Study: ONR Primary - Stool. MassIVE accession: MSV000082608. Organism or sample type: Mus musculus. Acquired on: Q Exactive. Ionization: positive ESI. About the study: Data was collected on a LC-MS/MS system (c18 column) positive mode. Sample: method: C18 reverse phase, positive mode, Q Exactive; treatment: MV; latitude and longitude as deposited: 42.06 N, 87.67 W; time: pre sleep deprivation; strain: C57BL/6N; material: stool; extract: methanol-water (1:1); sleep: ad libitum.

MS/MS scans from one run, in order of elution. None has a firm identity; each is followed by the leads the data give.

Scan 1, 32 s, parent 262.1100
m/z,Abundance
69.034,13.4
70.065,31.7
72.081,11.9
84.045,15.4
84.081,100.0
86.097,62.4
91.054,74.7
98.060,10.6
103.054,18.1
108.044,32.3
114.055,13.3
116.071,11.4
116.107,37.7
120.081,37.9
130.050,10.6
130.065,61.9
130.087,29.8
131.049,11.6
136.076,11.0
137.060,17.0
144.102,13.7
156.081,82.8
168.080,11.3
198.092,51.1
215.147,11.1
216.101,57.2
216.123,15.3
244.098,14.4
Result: Candidate ion formulas, none certain: C14H17ClN3+ (61% of fragment height); C11H20NO4S+ (84% of fragment height). The first would be C14H16ClN3 as [M+H]+. If C14H17ClN3+: main product ions: 168.080 C12H10N+, 156.081 C11H10N+, 130.065 C9H8N+, 120.081 C8H10N+, 103.054 C8H7+, 91.054 C7H7+, 86.097 C5H12N+, 84.081 C5H10N+, 72.081 C4H10N+, 70.065 C4H8N+.

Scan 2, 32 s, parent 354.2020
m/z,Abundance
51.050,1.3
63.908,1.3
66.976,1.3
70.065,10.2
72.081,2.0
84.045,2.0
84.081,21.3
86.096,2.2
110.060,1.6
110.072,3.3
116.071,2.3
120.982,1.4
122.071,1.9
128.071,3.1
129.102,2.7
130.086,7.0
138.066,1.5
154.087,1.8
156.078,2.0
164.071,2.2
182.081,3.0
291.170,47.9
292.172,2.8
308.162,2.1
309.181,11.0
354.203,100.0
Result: Ion formula probably C17H28N3O5+. This ion alone may not settle the call.
Fragment ions: 70.065 = C4H8N+; 72.081 = C4H10N+; 84.045 = C4H6NO+; 84.081 = C5H10N+; 86.096 = C5H12N+; 110.072 = C5H8N3+; 116.071 = C5H10NO2+; 128.071 = C6H10NO2+; 129.102 = C6H13N2O+; 130.086 = C6H12NO2+; 156.078 = C6H10N3O2+; 164.071 = C9H10NO2+; 182.081 = C9H12NO3+; 291.170 = C16H23N2O3+; 309.181 = C16H25N2O4+; 354.203 = C17H28N3O5+ precursor

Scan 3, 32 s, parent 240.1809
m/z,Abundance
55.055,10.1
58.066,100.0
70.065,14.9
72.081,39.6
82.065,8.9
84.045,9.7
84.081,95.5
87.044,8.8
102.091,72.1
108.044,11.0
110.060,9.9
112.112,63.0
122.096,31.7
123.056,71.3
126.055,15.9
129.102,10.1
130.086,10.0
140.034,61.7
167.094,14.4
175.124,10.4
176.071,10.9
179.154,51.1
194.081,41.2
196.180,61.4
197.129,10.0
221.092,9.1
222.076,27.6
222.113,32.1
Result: Fragments with one fitting formula: 129.102 C6H13N2O+, 123.056 C6H7N2O+. Candidate ion formulas, none certain: C11H22N5O+ (67% of fragment height).

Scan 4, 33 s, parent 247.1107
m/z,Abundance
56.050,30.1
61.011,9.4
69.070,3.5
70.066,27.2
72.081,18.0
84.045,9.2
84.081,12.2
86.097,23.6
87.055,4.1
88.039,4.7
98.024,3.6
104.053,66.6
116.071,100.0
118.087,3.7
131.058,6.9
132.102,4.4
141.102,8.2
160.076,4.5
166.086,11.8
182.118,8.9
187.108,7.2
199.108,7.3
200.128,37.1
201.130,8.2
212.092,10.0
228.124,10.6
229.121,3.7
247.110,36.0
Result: Likely Methionylproline, CSCCC(N)C(=O)N1CCCC1C(=O)O or a close isomer (C10H18N2O3S, [M+H]+). Likely class: Carboxylic acids and derivatives.
Chance of each structure for C10H18N2O3S [M+H]+: Methionylproline, CSCCC(N)C(=O)N1CCCC1C(=O)O (0.75); something else (0.25)
Fragment ions: 56.050 = C3H6N+; 61.011 = C2H5S+; 70.066 = C4H8N+; 72.081 = C4H10N+; 84.045 = C4H6NO+; 84.081 = C5H10N+; 86.097 = C5H12N+; 87.055 = C3H7N2O+; 88.039 = C3H6NO2+; 104.053 = C4H10NS+; 116.071 = C5H10NO2+; 132.102 = C6H14NO2+; 141.102 = C7H13N2O+; 160.076 = C10H10NO+; 166.086 = C9H12NO2+; 182.118 = C10H16NO2+; 187.108 = C8H15N2O3+; 199.108 = C9H15N2O3+; 200.128 = C10H18NO3+; 247.110 = C10H19N2O3S+ precursor

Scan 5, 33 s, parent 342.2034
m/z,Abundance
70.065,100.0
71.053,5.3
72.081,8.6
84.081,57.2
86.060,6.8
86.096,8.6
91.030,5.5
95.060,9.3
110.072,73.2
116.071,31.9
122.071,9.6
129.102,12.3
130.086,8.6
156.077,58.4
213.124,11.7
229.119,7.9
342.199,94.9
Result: Fragments with one fitting formula: 130.086 C6H12NO2+, 129.102 C6H13N2O+, 122.071 C6H8N3+, 116.071 C5H10NO2+, 95.060 C5H7N2+, 86.096 C5H12N+, 86.060 C4H8NO+, 84.081 C5H10N+, 72.081 C4H10N+, 70.065 C4H8N+. Possible markers: 84.081 (lysine or pipecolate immonium), 70.065 (proline immonium). Candidate ion formulas, none certain: C16H28N3O5+ (93% of fragment height).

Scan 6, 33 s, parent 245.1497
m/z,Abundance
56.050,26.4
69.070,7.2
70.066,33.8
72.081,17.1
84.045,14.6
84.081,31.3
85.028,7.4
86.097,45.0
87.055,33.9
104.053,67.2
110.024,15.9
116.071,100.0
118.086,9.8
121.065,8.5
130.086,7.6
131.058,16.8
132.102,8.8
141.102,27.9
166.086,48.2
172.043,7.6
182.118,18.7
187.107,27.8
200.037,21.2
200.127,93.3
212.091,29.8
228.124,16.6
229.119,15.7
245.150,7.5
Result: Ion C11H21N2O4+, likely [M+H]+ of C11H20N2O4; structure open. Likely class: Carboxylic acids and derivatives.
Fragment ions: 56.050 = C3H6N+; 69.070 = C5H9+; 70.066 = C4H8N+; 72.081 = C4H10N+; 84.045 = C4H6NO+; 84.081 = C5H10N+; 85.028 = C4H5O2+; 86.097 = C5H12N+; 87.055 = C3H7N2O+; 110.024 = C5H4NO2+; 116.071 = C5H10NO2+; 118.086 = C5H12NO2+; 121.065 = C8H9O+; 130.086 = C6H12NO2+; 132.102 = C6H14NO2+; 141.102 = C7H13N2O+; 166.086 = C9H12NO2+; 182.118 = C10H16NO2+; 187.107 = C8H15N2O3+; 228.124 = C11H18NO4+; 229.119 = C10H17N2O4+; 245.150 = C11H21N2O4+ precursor

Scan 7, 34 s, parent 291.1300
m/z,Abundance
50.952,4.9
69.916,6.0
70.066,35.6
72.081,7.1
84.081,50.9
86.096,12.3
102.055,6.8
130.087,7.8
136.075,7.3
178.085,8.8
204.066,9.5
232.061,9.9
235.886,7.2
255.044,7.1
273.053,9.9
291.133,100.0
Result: Fragments with one fitting formula: 130.087 C6H12NO2+, 102.055 C4H8NO2+, 86.096 C5H12N+, 84.081 C5H10N+, 72.081 C4H10N+, 70.066 C4H8N+. Possible markers: 86.096 (leucine or isoleucine immonium), 84.081 (lysine or pipecolate immonium), 70.066 (proline immonium). Candidate ion formulas, none certain: C10H19N4O6+ (61% of fragment height).

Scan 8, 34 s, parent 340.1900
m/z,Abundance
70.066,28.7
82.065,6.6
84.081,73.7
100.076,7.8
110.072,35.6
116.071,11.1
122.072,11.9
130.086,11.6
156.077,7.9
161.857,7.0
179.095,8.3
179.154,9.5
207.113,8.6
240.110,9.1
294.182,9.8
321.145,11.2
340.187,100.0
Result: Fragments with one fitting formula: 130.086 C6H12NO2+, 116.071 C5H10NO2+, 100.076 C5H10NO+, 84.081 C5H10N+, 82.065 C5H8N+, 70.066 C4H8N+. Possible markers: 84.081 (lysine or pipecolate immonium), 70.066 (proline immonium).

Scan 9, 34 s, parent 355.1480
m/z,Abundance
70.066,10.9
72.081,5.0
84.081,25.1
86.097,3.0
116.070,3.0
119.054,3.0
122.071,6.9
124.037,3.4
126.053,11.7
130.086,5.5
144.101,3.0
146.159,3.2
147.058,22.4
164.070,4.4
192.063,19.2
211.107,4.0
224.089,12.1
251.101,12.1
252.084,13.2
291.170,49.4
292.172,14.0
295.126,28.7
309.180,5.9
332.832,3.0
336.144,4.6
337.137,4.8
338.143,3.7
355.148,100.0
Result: Mass differences fit C2H4O2 to 295.126. Fragments with one fitting formula: 122.071 C6H8N3+, 116.070 C5H10NO2+, 86.097 C5H12N+, 84.081 C5H10N+, 72.081 C4H10N+, 70.066 C4H8N+. Possible markers: 84.081 (lysine or pipecolate immonium), 70.066 (proline immonium).

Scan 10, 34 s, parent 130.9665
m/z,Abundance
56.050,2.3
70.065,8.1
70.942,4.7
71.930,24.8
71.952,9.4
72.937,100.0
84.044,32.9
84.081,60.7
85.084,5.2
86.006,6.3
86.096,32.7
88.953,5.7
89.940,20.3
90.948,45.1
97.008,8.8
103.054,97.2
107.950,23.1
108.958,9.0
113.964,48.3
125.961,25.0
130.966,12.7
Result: Reads as iron adduct ion (FeC2H5NO2+).

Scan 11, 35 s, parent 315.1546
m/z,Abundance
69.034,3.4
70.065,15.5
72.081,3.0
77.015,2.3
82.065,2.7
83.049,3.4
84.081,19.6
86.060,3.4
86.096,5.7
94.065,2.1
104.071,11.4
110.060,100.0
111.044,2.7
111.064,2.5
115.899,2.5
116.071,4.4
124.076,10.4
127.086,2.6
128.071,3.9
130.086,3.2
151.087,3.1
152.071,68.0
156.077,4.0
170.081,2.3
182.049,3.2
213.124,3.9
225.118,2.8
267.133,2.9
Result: Ion formula probably C14H23N2O6+. This ion alone may not settle the call.
Fragment ions: 70.065 = C4H8N+; 84.081 = C5H10N+; 86.096 = C5H12N+; 104.071 = C4H10NO2+; 110.060 = C6H8NO+; 116.071 = C5H10NO2+; 124.076 = C7H10NO+; 152.071 = C8H10NO2+

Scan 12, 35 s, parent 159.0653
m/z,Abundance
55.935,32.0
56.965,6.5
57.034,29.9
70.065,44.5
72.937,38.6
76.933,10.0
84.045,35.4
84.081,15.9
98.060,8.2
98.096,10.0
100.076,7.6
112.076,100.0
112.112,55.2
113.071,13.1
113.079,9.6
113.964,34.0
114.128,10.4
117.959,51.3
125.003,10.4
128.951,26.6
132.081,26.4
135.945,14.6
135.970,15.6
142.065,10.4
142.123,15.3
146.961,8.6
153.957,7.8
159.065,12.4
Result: Fragments with one fitting formula: 113.071 C5H9N2O+, 98.060 C5H8NO+, 84.045 C4H6NO+, 57.034 C3H5O+. Possible markers: 84.045 (glutamate or glutamine fragment).

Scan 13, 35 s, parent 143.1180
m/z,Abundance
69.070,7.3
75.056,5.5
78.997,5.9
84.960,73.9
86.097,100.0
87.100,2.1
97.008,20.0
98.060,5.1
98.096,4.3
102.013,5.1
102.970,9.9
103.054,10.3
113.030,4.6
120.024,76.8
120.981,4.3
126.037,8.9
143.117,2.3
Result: Ion C7H15N2O+, likely [M+H]+ of C7H14N2O; structure open. Much of the strong signal is not assigned to this ion.

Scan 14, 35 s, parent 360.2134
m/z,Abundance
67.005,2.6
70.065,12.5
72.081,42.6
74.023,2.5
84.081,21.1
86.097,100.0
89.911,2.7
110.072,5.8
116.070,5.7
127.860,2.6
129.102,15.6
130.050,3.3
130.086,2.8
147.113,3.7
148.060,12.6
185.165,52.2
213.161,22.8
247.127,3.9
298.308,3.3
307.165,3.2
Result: Tentatively Leu-Val-Glu, CC(C)CC(N)C(=O)NC(C(=O)NC(CCC(=O)O)C(=O)O)C(C)C or a related isomer (C16H29N3O6, [M+H]+). Likely class: Polypeptides.
Chance of each structure for C16H29N3O6 [M+H]+: Val-Ile-Glu, CCC(C)C(NC(=O)C(N)C(C)C)C(=O)NC(CCC(=O)O)C(=O)O (0.06); Leu-Val-Glu, CC(C)CC(N)C(=O)NC(C(=O)NC(CCC(=O)O)C(=O)O)C(C)C (0.04); Ile-Val-Glu, CCC(C)C(N)C(=O)NC(C(=O)NC(CCC(=O)O)C(=O)O)C(C)C (0.04); something else (0.86)
Fragment ions: 70.065 = C4H8N+; 72.081 = C4H10N+; 84.081 = C5H10N+; 86.097 = C5H12N+; 110.072 = C5H8N3+; 116.070 = C5H10NO2+; 129.102 = C6H13N2O+; 148.060 = C5H10NO4+; 185.165 = C10H21N2O+

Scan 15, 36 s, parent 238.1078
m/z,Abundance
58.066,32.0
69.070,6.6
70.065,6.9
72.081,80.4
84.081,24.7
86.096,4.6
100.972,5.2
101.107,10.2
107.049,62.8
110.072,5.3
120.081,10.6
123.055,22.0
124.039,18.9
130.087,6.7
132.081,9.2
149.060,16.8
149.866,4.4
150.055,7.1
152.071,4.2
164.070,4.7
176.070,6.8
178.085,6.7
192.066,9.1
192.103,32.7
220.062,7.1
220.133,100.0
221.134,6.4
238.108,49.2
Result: Ion C12H16NO4+, likely [M+H]+ of C12H15NO4; structure open. Likely class: Carboxylic acids and derivatives.
Fragment ions: 58.066 = C3H8N+; 69.070 = C5H9+; 70.065 = C4H8N+; 72.081 = C4H10N+; 84.081 = C5H10N+; 86.096 = C5H12N+; 107.049 = C7H7O+; 120.081 = C8H10N+; 124.039 = C6H6NO2+; 130.087 = C6H12NO2+; 132.081 = C9H10N+; 149.060 = C9H9O2+; 150.055 = C8H8NO2+; 152.071 = C8H10NO2+; 164.070 = C9H10NO2+; 176.070 = C10H10NO2+; 178.085 = C10H12NO2+; 192.066 = C10H10NO3+; 192.103 = C11H14NO2+; 238.108 = C12H16NO4+ precursor

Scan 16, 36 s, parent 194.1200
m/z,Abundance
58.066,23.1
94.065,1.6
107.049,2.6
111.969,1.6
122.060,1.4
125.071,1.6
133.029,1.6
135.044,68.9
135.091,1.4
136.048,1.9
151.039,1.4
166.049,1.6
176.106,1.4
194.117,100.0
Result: Ion C11H16NO2+, likely [M+H]+ of C11H15NO2; structure open.
Chance of each structure for C11H15NO2 [M+H]+: Butyl 4-aminobenzoate, CCCCOC(=O)c1ccc(N)cc1 (0.20); pentyl pyridine-4-carboxylate, CCCCCOC(=O)c1ccncc1 (0.04); something else (0.76)
Fragment ions: 58.066 = C3H8N+; 135.044 = C8H7O2+; 194.117 = C11H16NO2+ precursor

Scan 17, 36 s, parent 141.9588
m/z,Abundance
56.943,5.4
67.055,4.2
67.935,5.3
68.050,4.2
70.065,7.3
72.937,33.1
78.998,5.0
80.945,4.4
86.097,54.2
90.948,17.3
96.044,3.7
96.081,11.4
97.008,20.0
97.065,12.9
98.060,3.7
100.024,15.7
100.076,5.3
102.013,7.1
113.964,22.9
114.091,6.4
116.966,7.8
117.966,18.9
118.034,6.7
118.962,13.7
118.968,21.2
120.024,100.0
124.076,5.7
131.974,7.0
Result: Reads as iron adduct ion (FeC3H4NO2+).

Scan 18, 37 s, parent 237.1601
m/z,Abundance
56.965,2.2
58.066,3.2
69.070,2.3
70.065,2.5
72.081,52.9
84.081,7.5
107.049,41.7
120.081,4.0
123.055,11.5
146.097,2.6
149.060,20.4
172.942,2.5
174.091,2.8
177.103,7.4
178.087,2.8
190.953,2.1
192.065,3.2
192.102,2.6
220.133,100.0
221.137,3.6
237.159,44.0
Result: Tentatively N-(4-aminobutyl)-3-(4-hydroxyphenyl)propanimidic acid, NCCCCNC(=O)CCc1ccc(O)cc1 (C13H20N2O2, [M+H]+).
Chance of each structure for C13H20N2O2 [M+H]+: N-(4-aminobutyl)-3-(4-hydroxyphenyl)propanimidic acid, NCCCCNC(=O)CCc1ccc(O)cc1 (0.63); N-(4-aminobutyl)-3-(2-hydroxyphenyl)propanamide, NCCCCNC(=O)CCc1ccccc1O (0.04); something else (0.33)
Fragment ions: 72.081 = C4H10N+; 84.081 = C5H10N+; 107.049 = C7H7O+; 123.055 = C6H7N2O+; 149.060 = C9H9O2+; 177.103 = C10H13N2O+; 220.133 = C13H18NO2+; 237.159 = C13H21N2O2+ precursor

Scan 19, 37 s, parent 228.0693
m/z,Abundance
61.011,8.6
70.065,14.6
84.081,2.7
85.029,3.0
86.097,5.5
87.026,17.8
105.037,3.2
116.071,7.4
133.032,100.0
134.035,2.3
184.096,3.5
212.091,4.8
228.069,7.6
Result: Ion formula probably C10H14NO3S+.
Chance of each structure for C10H14NO3S [M]+: CSCCC(C(=O)O)[n+]1cccc(O)c1 (in silico) (0.17); something else (0.83)
Fragment ions: 61.011 = C2H5S+; 70.065 = C4H8N+; 87.026 = C4H7S+; 116.071 = C5H10NO2+; 133.032 = C5H9O2S+; 228.069 = C10H14NO3S+ precursor
